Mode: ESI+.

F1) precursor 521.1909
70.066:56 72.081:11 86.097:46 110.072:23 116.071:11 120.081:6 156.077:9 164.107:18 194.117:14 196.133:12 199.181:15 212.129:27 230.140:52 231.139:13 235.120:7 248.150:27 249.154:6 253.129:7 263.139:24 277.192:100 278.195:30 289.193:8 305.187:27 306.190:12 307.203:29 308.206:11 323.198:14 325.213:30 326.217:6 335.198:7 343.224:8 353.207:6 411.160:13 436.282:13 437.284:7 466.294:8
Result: Small ions: 164.107 C10H14NO+, 156.077 C6H10N3O2+, 120.081 C8H10N+, 116.071 C5H10NO2+, 110.072 C5H8N3+, 86.097 C5H12N+, 72.081 C4H10N+, 70.066 C4H8N+. Commonly read as 110.072 (histidine immonium), 86.097 (leucine or isoleucine immonium), 70.066 (proline immonium), though other structures fit. Observed at 8.4 min.

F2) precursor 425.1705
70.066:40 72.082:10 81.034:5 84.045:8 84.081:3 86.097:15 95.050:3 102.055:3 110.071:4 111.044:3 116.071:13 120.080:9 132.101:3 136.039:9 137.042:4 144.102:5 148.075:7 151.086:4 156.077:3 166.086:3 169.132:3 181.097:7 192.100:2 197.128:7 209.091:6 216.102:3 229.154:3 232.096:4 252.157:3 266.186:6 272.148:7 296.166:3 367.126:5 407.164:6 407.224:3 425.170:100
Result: Small ions: 156.077 C6H10N3O2+, 116.071 C5H10NO2+, 110.071 C5H8N3+, 102.055 C4H8NO2+, 95.050 C6H7O+, 86.097 C5H12N+, 84.081 C5H10N+, 84.045 C4H6NO+, 81.034 C5H5O+, 70.066 C4H8N+. Commonly read as 86.097 (leucine or isoleucine immonium), 84.045 (glutamate or glutamine fragment), 70.066 (proline immonium), though other structures fit. Observed at 8.4 min.

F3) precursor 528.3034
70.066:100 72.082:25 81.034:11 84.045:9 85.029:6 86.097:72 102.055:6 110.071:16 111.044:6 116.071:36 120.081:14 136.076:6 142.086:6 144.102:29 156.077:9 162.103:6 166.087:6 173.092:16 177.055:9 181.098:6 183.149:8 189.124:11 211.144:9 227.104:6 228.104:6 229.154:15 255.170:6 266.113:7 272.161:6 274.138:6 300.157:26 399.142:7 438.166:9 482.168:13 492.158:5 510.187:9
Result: Small ions: 173.092 C7H13N2O3+, 166.087 C9H12NO2+, 162.103 C9H12N3+, 156.077 C6H10N3O2+, 144.102 C7H14NO2+, 142.086 C7H12NO2+, 120.081 C8H10N+, 116.071 C5H10NO2+, 111.044 C6H7O2+, 110.071 C5H8N3+, 102.055 C4H8NO2+, 86.097 C5H12N+, 85.029 C4H5O2+, 84.045 C4H6NO+, 81.034 C5H5O+, 72.082 C4H10N+, 70.066 C4H8N+. Commonly read as 110.071 (histidine immonium), 86.097 (leucine or isoleucine immonium), 70.066 (proline immonium), though other structures fit. Observed at 8.4 min.

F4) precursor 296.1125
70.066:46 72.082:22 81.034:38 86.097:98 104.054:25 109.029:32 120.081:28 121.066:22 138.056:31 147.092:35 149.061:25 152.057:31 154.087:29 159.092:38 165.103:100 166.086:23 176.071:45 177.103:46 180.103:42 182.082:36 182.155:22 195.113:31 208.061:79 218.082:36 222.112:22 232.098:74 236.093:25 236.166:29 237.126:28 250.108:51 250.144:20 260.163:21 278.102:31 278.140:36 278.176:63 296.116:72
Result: Likely formula C14H17NO6 ([M+H]+, ion C14H18NO6+). Observed at 8.4 min.
Annotated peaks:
  70.066: C4H8N+
  72.082: C4H10N+
  81.034: C5H5O+
  86.097: C5H12N+
  109.029: C6H5O2+
  120.081: C8H10N+
  121.066: C8H9O+
  138.056: C7H8NO2+
  149.061: C9H9O2+
  152.057: C4H10NO5+
  154.087: C8H12NO2+
  166.086: C9H12NO2+
  176.071: C10H10NO2+
  180.103: C10H14NO2+
  182.082: C9H12NO3+
  208.061: C10H10NO4+ loss of C4H8O2
  218.082: C12H12NO3+ loss of C2H6O3
  232.098: C13H14NO3+ loss of CH2O2 + H2O
  236.093: C12H14NO4+ loss of C2H4O2
  250.108: C13H16NO4+ loss of CH2O2
  296.116: C14H18NO6+ (precursor)

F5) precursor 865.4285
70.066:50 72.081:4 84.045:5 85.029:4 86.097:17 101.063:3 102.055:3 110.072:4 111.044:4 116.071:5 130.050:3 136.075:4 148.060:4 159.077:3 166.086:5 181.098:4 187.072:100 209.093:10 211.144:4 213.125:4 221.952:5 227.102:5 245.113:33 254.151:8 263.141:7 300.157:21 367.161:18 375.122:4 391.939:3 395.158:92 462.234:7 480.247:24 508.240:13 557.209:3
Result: Small ions: 116.071 C5H10NO2+, 86.097 C5H12N+. Commonly read as 86.097 (leucine or isoleucine immonium), though other structures fit. Observed at 8.4 min.

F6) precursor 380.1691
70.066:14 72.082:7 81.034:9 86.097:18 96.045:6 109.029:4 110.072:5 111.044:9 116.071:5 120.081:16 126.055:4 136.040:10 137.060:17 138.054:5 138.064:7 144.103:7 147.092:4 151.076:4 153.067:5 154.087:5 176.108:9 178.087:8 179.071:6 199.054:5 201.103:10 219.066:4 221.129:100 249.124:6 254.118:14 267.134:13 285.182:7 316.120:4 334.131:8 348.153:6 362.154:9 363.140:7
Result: Small ions: 154.087 C8H12NO2+, 144.103 C7H14NO2+, 120.081 C8H10N+, 111.044 C6H7O2+, 96.045 C5H6NO+, 86.097 C5H12N+, 81.034 C5H5O+, 72.082 C4H10N+, 70.066 C4H8N+. Commonly read as 120.081 (phenylalanine immonium), 86.097 (leucine or isoleucine immonium), though other structures fit. Observed at 8.4 min.

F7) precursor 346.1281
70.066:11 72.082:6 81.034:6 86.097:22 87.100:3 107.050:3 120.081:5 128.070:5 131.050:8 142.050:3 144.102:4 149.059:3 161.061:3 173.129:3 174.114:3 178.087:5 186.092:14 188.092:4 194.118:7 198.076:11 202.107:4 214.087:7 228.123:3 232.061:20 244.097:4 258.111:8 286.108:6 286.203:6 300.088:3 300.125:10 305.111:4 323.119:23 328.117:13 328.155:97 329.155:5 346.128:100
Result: Composition C18H20NO6+; not identified further. Observed at 8.4 min.

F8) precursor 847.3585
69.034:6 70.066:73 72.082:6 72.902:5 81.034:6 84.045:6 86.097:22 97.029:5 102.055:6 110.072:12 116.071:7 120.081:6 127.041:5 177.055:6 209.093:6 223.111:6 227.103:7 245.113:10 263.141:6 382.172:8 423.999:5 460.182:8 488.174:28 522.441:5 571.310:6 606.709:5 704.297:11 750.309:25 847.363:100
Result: Small ions: 120.081 C8H10N+, 116.071 C5H10NO2+, 110.072 C5H8N3+, 102.055 C4H8NO2+, 97.029 C5H5O2+, 86.097 C5H12N+, 84.045 C4H6NO+, 81.034 C5H5O+, 72.082 C4H10N+, 70.066 C4H8N+, 69.034 C4H5O+. Commonly read as 110.072 (histidine immonium), 86.097 (leucine or isoleucine immonium), 70.066 (proline immonium), though other structures fit. Observed at 8.4 min.

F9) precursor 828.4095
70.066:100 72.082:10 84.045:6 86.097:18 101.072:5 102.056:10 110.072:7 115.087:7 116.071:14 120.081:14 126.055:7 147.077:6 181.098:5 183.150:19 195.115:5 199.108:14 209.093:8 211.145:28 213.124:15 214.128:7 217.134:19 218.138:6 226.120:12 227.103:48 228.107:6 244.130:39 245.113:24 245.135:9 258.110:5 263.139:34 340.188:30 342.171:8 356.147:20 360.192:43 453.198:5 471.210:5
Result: Small ions: 147.077 C5H11N2O3+, 126.055 C6H8NO2+, 120.081 C8H10N+, 116.071 C5H10NO2+, 115.087 C5H11N2O+, 110.072 C5H8N3+, 102.056 C4H8NO2+, 101.072 C4H9N2O+, 86.097 C5H12N+, 72.082 C4H10N+, 70.066 C4H8N+. Commonly read as 86.097 (leucine or isoleucine immonium), 70.066 (proline immonium), though other structures fit. Observed at 8.4 min.

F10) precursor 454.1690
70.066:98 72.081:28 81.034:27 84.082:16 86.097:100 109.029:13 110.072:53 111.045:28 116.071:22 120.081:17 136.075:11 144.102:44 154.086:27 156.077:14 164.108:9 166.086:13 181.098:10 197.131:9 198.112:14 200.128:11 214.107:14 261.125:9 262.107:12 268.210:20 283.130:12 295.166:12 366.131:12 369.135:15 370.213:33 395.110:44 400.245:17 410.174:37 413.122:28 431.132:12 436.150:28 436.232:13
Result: Small ions: 164.108 C10H14NO+, 156.077 C6H10N3O2+, 144.102 C7H14NO2+, 116.071 C5H10NO2+, 111.045 C6H7O2+, 110.072 C5H8N3+, 109.029 C6H5O2+, 86.097 C5H12N+, 81.034 C5H5O+, 72.081 C4H10N+, 70.066 C4H8N+. Commonly read as 110.072 (histidine immonium), 86.097 (leucine or isoleucine immonium), 70.066 (proline immonium), though other structures fit. Observed at 8.4 min.

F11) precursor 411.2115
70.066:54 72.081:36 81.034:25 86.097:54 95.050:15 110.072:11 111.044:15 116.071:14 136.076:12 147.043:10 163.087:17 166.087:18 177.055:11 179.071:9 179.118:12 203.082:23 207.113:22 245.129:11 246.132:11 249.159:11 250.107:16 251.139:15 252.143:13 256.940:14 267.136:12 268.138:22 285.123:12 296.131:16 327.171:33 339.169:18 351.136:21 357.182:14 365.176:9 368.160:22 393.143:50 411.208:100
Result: Losses from the precursor: 3 H2O to 357.182, C6H10O5 to 249.159. Small ions: 136.076 C8H10NO+, 116.071 C5H10NO2+, 111.044 C6H7O2+, 110.072 C5H8N3+, 95.050 C6H7O+, 86.097 C5H12N+, 81.034 C5H5O+, 72.081 C4H10N+, 70.066 C4H8N+. Commonly read as 136.076 (tyrosine immonium), 110.072 (histidine immonium), 86.097 (leucine or isoleucine immonium), though other structures fit. Observed at 8.5 min.

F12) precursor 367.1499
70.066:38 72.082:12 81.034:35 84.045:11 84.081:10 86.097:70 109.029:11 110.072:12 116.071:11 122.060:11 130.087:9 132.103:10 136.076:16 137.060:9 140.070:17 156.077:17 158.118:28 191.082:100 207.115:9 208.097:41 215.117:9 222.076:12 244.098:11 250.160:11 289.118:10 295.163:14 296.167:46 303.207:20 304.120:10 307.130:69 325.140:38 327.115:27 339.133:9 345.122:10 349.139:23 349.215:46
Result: Losses from the precursor: C2H2O to 325.140, C2H4O2 to 307.130. Formula candidates: C17H23N2O7+ (49% of fragment height). Top candidate: [M+H]+ of C17H22N2O7. Under C17H23N2O7+: main product ions: 325.140 C15H21N2O6+, 307.130 C15H19N2O5+, 304.120 C16H18NO5+, 244.098 C14H14NO3+, 208.097 C11H14NO3+, 191.082 C10H11N2O2+, 158.118 C8H16NO2+, 140.070 C7H10NO2+, 137.060 C8H9O2+, 136.076 C8H10NO+, 132.103 C6H14NO2+, 130.087 C6H12NO2+, 122.060 C7H8NO+, 116.071 C5H10NO2+, 109.029 C6H5O2+, 86.097 C5H12N+, 84.081 C5H10N+, 84.045 C4H6NO+, 81.034 C5H5O+, 72.082 C4H10N+, 70.066 C4H8N+. Observed at 8.5 min.

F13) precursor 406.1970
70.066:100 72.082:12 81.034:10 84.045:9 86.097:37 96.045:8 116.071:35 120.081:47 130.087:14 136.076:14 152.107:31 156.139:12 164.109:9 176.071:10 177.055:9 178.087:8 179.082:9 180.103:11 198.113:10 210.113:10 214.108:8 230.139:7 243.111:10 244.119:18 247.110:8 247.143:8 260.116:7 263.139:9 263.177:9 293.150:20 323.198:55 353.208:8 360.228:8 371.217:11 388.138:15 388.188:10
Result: Likely formula C20H27N3O6 ([M+H]+, ion C20H28N3O6+). Observed at 8.5 min.
Annotated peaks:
  70.066: C4H8N+
  72.082: C4H10N+
  81.034: C5H5O+
  84.045: C4H6NO+
  86.097: C5H12N+
  96.045: C5H6NO+
  116.071: C5H10NO2+
  120.081: C8H10N+
  130.087: C6H12NO2+
  136.076: C8H10NO+
  152.107: C9H14NO+
  156.139: C9H18NO+
  164.109: C10H14NO+
  176.071: C10H10NO2+
  177.055: C10H9O3+
  178.087: C10H12NO2+
  179.082: C9H11N2O2+
  180.103: C10H14NO2+
  198.113: C10H16NO3+
  210.113: C11H16NO3+
  214.108: C10H16NO4+
  230.139: C11H20NO4+
  244.119: C11H18NO5+
  263.177: C15H23N2O2+
  293.150: C15H21N2O4+
  323.198: C17H27N2O4+ loss of C3HNO2
  388.188: C20H26N3O5+ loss of H2O

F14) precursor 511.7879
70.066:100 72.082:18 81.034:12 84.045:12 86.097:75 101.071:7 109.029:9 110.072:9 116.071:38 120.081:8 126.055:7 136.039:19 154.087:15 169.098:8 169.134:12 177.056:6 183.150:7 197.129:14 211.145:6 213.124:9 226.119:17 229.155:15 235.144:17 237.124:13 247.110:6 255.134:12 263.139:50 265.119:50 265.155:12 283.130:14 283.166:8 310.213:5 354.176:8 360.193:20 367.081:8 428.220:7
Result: Small ions: 169.134 C9H17N2O+, 169.098 C8H13N2O2+, 154.087 C8H12NO2+, 136.039 C7H6NO2+, 126.055 C6H8NO2+, 120.081 C8H10N+, 116.071 C5H10NO2+, 110.072 C5H8N3+, 109.029 C6H5O2+, 101.071 C4H9N2O+, 86.097 C5H12N+, 84.045 C4H6NO+, 81.034 C5H5O+, 70.066 C4H8N+. Commonly read as 86.097 (leucine or isoleucine immonium), 70.066 (proline immonium), though other structures fit. Observed at 8.6 min.

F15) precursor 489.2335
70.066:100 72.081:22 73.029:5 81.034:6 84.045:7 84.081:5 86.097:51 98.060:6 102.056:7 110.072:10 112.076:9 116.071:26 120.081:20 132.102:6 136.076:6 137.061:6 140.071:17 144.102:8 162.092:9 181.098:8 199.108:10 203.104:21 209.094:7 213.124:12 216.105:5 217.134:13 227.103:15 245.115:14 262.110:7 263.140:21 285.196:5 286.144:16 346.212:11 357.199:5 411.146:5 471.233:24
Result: Small ions: 144.102 C7H14NO2+, 140.071 C7H10NO2+, 136.076 C8H10NO+, 132.102 C6H14NO2+, 120.081 C8H10N+, 116.071 C5H10NO2+, 112.076 C6H10NO+, 110.072 C5H8N3+, 102.056 C4H8NO2+, 98.060 C5H8NO+, 86.097 C5H12N+, 84.081 C5H10N+, 84.045 C4H6NO+, 81.034 C5H5O+, 72.081 C4H10N+, 70.066 C4H8N+. Commonly read as 120.081 (phenylalanine immonium), 86.097 (leucine or isoleucine immonium), 70.066 (proline immonium), though other structures fit. Observed at 8.6 min.

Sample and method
Source given for the study: cereal vinegar sediment (food)
MS platform: Q Exactive HF-X
Material: cereal vinegar sediment
Extract: 80% methanol
Method: positive mode, HSS T3, Q Exactive HF-X
Dataset: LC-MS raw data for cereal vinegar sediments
Tags: cereal vinegar sediment, LC-MS
